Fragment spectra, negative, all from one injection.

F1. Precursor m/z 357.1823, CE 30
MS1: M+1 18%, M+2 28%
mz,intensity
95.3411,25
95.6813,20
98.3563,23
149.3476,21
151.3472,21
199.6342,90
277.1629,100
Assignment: Ion formula probably C16H34ClO4S-. Another ion of the same compound would help confirm this. Eluted at 64 s.

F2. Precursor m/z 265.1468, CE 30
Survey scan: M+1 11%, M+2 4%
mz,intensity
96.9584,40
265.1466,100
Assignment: Tentatively Dodecyl sulfate, CCCCCCCCCCCCOS(=O)(=O)O or a related isomer (C12H26O4S, [M-H]-). Class: Organic sulfuric acids and derivatives. This scan alone may not settle the call. Eluted at 67 s.
Structure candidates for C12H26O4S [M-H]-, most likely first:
- Dodecyl sulfate, CCCCCCCCCCCCOS(=O)(=O)O (0.69)
- something else (0.31)

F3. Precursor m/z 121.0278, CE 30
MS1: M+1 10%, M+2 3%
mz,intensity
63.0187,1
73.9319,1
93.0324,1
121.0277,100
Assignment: Ion formula probably C7H5O2-. Eluted at 70 s.

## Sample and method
Species: Homo sapiens
Instrument: Thermo Q Exactive Plus Orbitrap
Time: time point 6
Method: HILIC, negative mode
Material: jejunum lumen supernatant
Run details: factor: Time point 6
Title: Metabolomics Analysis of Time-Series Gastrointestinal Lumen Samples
